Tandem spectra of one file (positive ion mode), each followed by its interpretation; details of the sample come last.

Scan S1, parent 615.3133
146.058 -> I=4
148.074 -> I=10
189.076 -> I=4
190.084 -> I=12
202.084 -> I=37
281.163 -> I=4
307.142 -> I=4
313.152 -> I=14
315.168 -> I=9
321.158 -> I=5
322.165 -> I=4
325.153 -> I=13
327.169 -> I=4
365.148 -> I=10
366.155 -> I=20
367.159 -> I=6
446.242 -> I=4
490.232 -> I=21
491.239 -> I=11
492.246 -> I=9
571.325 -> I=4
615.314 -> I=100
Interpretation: [M+Na]+ of C33H44N4O6; best candidate, uncertain: Urobilinogen, CCC1=C(C)C(Cc2[nH]c(Cc3[nH]c(CC4NC(=O)C(C)=C4CC)c(C)c3CCC(=O)O)c(CCC(=O)O)c2C)NC1=O. Estimated probability 0.64. It comes off at 333 s.
Ranked candidates for C33H44N4O6 [M+Na]+: Urobilinogen, CCC1=C(C)C(Cc2[nH]c(Cc3[nH]c(CC4NC(=O)C(C)=C4CC)c(C)c3CCC(=O)O)c(CCC(=O)O)c2C)NC1=O: 0.64; CCC1=C(C)C(Cc2[nH]c(Cc3[nH]c(CC4NC(=O)C(CC)=C4C)c(C)c3CCC(=O)O)c(CCC(=O)O)c2C)NC1=O: 0.04; something else: 0.32
Annotated peaks: 146.058 = C7H9NNaO+; 148.074 = C7H11NNaO+; 189.076 = C8H13O5+; 190.084 = C9H13NNaO2+; 202.084 = C10H13NNaO2+; 322.165 = C17H24NO5+; 327.169 = C17H24N2NaO3+; 446.242 = C25H33N3NaO3+ (loss of C8H11NO3); 490.232 = C26H33N3NaO5+ (loss of C7H11NO); 492.246 = C26H35N3NaO5+ (loss of C7H9NO); 571.325 = C32H44N4NaO4+ (loss of CO2); 615.314 = C33H44N4NaO6+ precursor

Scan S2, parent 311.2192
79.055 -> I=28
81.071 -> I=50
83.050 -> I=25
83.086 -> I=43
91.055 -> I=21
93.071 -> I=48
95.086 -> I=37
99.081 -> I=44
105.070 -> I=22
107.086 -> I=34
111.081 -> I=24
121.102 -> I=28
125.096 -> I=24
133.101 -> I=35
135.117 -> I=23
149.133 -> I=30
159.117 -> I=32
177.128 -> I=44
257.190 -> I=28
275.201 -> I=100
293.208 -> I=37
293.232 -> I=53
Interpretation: Neutral losses: H2O to 293.208. By mass alone: 111.081 C7H11O+, 107.086 C8H11+, 105.070 C8H9+, 99.081 C6H11O+, 95.086 C7H11+, 93.071 C7H9+, 91.055 C7H7+, 83.086 C6H11+, 83.050 C5H7O+, 81.071 C6H9+, 79.055 C6H7+. Possible markers: 91.055 (benzyl or tropylium). It comes off at 329 s.

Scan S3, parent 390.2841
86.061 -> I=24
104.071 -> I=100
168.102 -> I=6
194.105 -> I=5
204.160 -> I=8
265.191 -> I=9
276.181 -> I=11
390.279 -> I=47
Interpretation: Tentative composition C20H40NO6+. This scan alone may not settle the call. Estimated probability 0.54. It comes off at 332 s.
Annotated peaks: 86.061 = C4H8NO+; 104.071 = C4H10NO2+; 168.102 = C9H14NO2+; 204.160 = C10H22NO3+ (loss of C10H18O3); 276.181 = C13H26NO5+ (loss of C7H14O)

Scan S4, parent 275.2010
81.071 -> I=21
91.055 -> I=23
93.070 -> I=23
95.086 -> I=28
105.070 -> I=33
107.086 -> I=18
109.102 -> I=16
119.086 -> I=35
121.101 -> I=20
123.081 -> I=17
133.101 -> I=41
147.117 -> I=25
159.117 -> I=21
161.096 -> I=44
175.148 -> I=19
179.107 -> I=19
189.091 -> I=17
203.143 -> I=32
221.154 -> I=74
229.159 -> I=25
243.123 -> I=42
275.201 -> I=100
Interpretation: Tentative composition C18H27O2+. Estimated probability 0.80. It comes off at 333 s.
Annotated peaks: 81.071 = C6H9+ (loss of C12H18O2); 91.055 = C7H7+ (loss of C11H20O2); 93.070 = C7H9+ (loss of C11H18O2); 95.086 = C7H11+ (loss of C11H16O2); 105.070 = C8H9+ (loss of C10H18O2); 107.086 = C8H11+ (loss of C10H16O2); 109.102 = C8H13+ (loss of C10H14O2); 119.086 = C9H11+ (loss of C9H16O2); 121.101 = C9H13+ (loss of C9H14O2); 123.081 = C8H11O+ (loss of C10H16O); 133.101 = C10H13+ (loss of C8H14O2); 147.117 = C11H15+ (loss of C7H12O2); 159.117 = C12H15+ (loss of C6H12O2); 161.096 = C11H13O+ (loss of C7H14O); 175.148 = C13H19+ (loss of C5H8O2); 179.107 = C11H15O2+ (loss of C7H12); 189.091 = C12H13O2+ (loss of C6H14); 203.143 = C14H19O+ (loss of C4H8O); 221.154 = C14H21O2+ (loss of C4H6); 229.159 = C16H21O+ (loss of C2H6O); 275.201 = C18H27O2+ precursor

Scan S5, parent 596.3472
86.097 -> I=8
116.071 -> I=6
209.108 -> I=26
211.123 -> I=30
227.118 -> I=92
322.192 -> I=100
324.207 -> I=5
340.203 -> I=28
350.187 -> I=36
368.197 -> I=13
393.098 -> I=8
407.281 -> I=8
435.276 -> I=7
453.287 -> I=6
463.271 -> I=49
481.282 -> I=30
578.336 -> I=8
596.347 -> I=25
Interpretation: By mass alone: 116.071 C5H10NO2+, 86.097 C5H12N+. It comes off at 329 s.

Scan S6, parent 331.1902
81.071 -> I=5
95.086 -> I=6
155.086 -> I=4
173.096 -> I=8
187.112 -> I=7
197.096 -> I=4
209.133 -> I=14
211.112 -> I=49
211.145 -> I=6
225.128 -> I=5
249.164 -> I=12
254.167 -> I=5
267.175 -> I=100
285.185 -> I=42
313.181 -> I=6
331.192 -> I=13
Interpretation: Tentatively 15-Hydroxy-7-oxodehydroabietic acid, CC(C)(O)c1ccc2c(c1)C(=O)CC1C(C)(C(=O)O)CCCC21C or a related isomer (C20H26O4, [M+H]+). Estimated probability 0.67. It comes off at 328 s.
Ranked candidates for C20H26O4 [M+H]+: 15-Hydroxy-7-oxodehydroabietic acid, CC(C)(O)c1ccc2c(c1)C(=O)CC1C(C)(C(=O)O)CCCC21C: 0.24; C=C(CO)c1ccc2c(c1)C(O)CC1C(C)(C(=O)O)CCCC21C: 0.12; something else: 0.64
Annotated peaks: 81.071 = C6H9+; 95.086 = C7H11+; 155.086 = C12H11+ (loss of C8H16O4); 173.096 = C12H13O+ (loss of C8H14O3); 187.112 = C13H15O+ (loss of C7H12O3); 197.096 = C14H13O+ (loss of C6H14O3); 209.133 = C16H17+ (loss of C4H10O4); 211.112 = C15H15O+ (loss of C5H12O3); 225.128 = C16H17O+ (loss of C4H10O3); 249.164 = C19H21+ (loss of CH6O4); 267.175 = C19H23O+ (loss of CH2O2 + H2O); 285.185 = C19H25O2+ (loss of CH2O2); 313.181 = C20H25O3+ (loss of H2O); 331.192 = C20H27O4+ precursor

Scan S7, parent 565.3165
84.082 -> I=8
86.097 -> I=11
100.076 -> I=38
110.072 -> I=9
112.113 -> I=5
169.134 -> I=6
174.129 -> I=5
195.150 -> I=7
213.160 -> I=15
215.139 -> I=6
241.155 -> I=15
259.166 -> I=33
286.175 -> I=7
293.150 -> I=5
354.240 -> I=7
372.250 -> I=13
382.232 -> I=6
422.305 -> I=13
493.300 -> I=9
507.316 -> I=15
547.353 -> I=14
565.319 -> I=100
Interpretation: By mass alone: 174.129 C12H16N+, 169.134 C9H17N2O+, 112.113 C7H14N+, 100.076 C5H10NO+, 86.097 C5H12N+, 84.082 C5H10N+. Possible markers: 86.097 (leucine or isoleucine immonium), 84.082 (lysine or pipecolate immonium). It comes off at 332 s.

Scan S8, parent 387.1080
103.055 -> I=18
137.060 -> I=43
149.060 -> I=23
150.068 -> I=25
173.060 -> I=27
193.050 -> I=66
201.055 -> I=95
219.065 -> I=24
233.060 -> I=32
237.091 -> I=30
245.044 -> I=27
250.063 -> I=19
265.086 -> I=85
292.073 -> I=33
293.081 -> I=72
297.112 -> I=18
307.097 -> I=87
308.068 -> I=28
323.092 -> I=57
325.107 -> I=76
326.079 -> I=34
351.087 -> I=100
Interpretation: Tentatively DCA-CC, COc1cc(C2Oc3c(OC)cc(C=CC(=O)O)cc3C2C(=O)O)ccc1O or a related isomer (C20H18O8, [M+H]+). Estimated probability 0.69. It comes off at 333 s.
Ranked candidates for C20H18O8 [M+H]+: DCA-CC, COc1cc(C2Oc3c(OC)cc(C=CC(=O)O)cc3C2C(=O)O)ccc1O: 0.15; COc1cc(C=C(C(=O)O)C(=Cc2ccc(O)c(OC)c2)C(=O)O)ccc1O: 0.12; something else: 0.73
Annotated peaks: 103.055 = C8H7+; 137.060 = C8H9O2+; 149.060 = C9H9O2+; 150.068 = C9H10O2+•; 173.060 = C11H9O2+; 193.050 = C10H9O4+ (loss of C10H10O4); 201.055 = C12H9O3+ (loss of C8H10O5); 233.060 = C16H9O2+ (loss of C4H10O6); 237.091 = C16H13O2+ (loss of C4H6O6); 245.044 = C13H9O5+ (loss of C7H10O3); 250.063 = C16H10O3+•; 265.086 = C17H13O3+ (loss of C3H6O5); 292.073 = C18H12O4+•; 293.081 = C18H13O4+ (loss of C2H6O4); 297.112 = C18H17O4+ (loss of C2H2O4); 307.097 = C19H15O4+ (loss of CH4O4); 308.068 = C18H12O5+•; 323.092 = C19H15O5+ (loss of CH2O2 + H2O); 325.107 = C19H17O5+ (loss of CH2O3); 326.079 = C18H14O6+•; 351.087 = C20H15O6+ (loss of 2 H2O)

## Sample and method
Source: Mus musculus
Instrument: Q Exactive
Preparation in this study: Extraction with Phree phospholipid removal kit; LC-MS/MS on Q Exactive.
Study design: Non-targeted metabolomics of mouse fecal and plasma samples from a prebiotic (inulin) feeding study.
Treatment: inulin prebiotic
Material: feces
Extract: Phree phospholipid removal kit
Project: Plasma and Fecal Samples
Repository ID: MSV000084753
